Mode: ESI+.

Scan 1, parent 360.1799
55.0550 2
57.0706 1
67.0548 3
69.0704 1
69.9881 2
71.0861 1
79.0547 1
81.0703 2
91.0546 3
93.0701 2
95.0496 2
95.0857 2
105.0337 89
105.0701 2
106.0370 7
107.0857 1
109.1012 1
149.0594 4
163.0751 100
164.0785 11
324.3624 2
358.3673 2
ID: [M+NH4]+ of C20H22O5; best candidate, uncertain: Di(propylene glycol) dibenzoate, CC(COCC(C)OC(=O)c1ccccc1)OC(=O)c1ccccc1. (p = 0.62). Observed at 3.0 min.
Structure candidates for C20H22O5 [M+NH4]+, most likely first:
  Di(propylene glycol) dibenzoate, CC(COCC(C)OC(=O)c1ccccc1)OC(=O)c1ccccc1 62%
  2-(2-benzoyloxypropoxy)propyl benzoate, CC(COC(=O)c1ccccc1)OCC(C)OC(=O)c1ccccc1 14%
  2-(1-benzoyloxypropan-2-yloxy)propyl benzoate, CC(COC(=O)c1ccccc1)OC(C)COC(=O)c1ccccc1 6%
  3-(3-benzoyloxypropoxy)propyl benzoate, O=C(OCCCOCCCOC(=O)c1ccccc1)c1ccccc1 4%
  other 14%
Fragment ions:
  105.0337 C7H5O+
  163.0751 C10H11O2+

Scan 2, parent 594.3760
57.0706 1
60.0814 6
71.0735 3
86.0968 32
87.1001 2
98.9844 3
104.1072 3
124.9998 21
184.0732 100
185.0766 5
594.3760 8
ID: Likely the lipid PC 21:1;O (C29H57NO9P, [M]+). (p = 0.85). Observed at 3.0 min.
Fragment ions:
  60.0814 C3H10N+
  86.0968 C5H12N+
  124.9998 C2H6O4P+
  184.0732 C5H15NO4P+
  594.3760 C29H57NO9P+ precursor

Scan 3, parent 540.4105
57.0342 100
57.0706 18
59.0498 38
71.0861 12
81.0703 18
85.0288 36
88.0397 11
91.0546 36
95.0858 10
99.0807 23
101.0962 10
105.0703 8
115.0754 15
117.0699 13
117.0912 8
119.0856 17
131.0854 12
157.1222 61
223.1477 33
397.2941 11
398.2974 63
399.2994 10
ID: C27H58NO9+; most likely C27H54O9 as [M+NH4]+. No structure assigned. (p = 0.84). Observed at 3.0 min.
Structure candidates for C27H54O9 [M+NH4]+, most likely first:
  C=CCOCC(C)OCC(C)OCC(C)OCC(C)OCC(C)OCC(C)OCC(C)OCC(C)O (in silico) 12%
  C=CCOC(C)COC(C)COC(C)COC(C)COC(C)COC(C)COC(C)COC(C)CO (in silico) 7%
  other 81%
Fragment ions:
  57.0342 C3H5O+
  57.0706 C4H9+
  59.0498 C3H7O+
  71.0861 C5H11+
  81.0703 C6H9+
  85.0288 C4H5O2+
  91.0546 C7H7+
  95.0858 C7H11+
  99.0807 C6H11O+
  101.0962 C6H13O+
  105.0703 C8H9+
  115.0754 C6H11O2+
  117.0699 C9H9+
  117.0912 C6H13O2+
  119.0856 C9H11+
  131.0854 C10H11+
  157.1222 C9H17O2+
  223.1477 C17H19+

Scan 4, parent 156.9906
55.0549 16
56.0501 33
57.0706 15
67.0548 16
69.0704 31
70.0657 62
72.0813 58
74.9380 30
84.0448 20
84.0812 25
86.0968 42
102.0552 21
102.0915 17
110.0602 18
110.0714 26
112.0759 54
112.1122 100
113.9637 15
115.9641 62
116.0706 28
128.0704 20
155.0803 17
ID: No confident match or formula. Observed at 3.0 min.

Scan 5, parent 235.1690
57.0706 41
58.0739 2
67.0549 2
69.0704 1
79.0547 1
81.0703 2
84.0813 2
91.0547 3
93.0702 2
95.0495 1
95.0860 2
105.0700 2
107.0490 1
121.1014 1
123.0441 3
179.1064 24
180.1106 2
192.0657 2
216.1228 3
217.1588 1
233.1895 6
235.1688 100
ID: Tentatively 3,5-Ditert-butyl-4-hydroxybenzaldehyde, CC(C)(C)c1cc(C=O)cc(C(C)(C)C)c1O or a related isomer (C15H22O2, [M+H]+). (p = 0.51). Observed at 3.0 min.
Structure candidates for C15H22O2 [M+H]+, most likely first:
  3,5-Ditert-butyl-4-hydroxybenzaldehyde, CC(C)(C)c1cc(C=O)cc(C(C)(C)C)c1O 25%
  3,5-Di-tert-butylsalicylaldehyde, CC(C)(C)c1cc(C=O)c(O)c(C(C)(C)C)c1 12%
  other 63%
Fragment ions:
  57.0706 C4H9+
  67.0549 C5H7+
  81.0703 C6H9+
  91.0547 C7H7+
  95.0860 C7H11+
  105.0700 C8H9+
  123.0441 C7H7O2+
  179.1064 C11H15O2+ (C4H8 lost)
  235.1688 C15H23O2+ precursor

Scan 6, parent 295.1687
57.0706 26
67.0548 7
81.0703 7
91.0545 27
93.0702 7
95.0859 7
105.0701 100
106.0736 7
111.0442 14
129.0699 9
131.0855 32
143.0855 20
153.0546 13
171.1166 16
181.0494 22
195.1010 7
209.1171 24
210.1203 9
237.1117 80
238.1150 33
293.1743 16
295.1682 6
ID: C20H23O2+; most likely C20H22O2 as [M+H]+. No structure assigned. (p = 0.76). Observed at 3.0 min.
Fragment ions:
  57.0706 C4H9+
  67.0548 C5H7+
  81.0703 C6H9+
  91.0545 C7H7+
  93.0702 C7H9+
  95.0859 C7H11+
  105.0701 C8H9+
  111.0442 C6H7O2+
  129.0699 C10H9+
  131.0855 C10H11+
  143.0855 C11H11+
  171.1166 C13H15+
  295.1682 C20H23O2+ precursor

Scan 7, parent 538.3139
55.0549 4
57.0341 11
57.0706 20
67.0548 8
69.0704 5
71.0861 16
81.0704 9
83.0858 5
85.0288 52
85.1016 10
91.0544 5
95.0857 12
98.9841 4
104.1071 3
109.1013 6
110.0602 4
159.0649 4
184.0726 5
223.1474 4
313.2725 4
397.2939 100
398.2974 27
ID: Ion formula C25H49NO9P+; adduct and structure open. Observed at 3.0 min.

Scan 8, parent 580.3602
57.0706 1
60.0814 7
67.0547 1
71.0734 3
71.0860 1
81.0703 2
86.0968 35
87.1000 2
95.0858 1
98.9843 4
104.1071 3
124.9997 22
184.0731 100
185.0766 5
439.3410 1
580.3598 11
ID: C28H55NO9P+; most likely C28H54NO9P as [M+H]+. No structure assigned. (p = 0.80). Observed at 3.0 min.
Fragment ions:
  60.0814 C3H10N+
  86.0968 C5H12N+
  124.9997 C2H6O4P+
  184.0731 C5H15NO4P+
  580.3598 C28H55NO9P+ precursor

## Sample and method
Mass spectrometer: Q Exactive Plus
Run type: blank
Method: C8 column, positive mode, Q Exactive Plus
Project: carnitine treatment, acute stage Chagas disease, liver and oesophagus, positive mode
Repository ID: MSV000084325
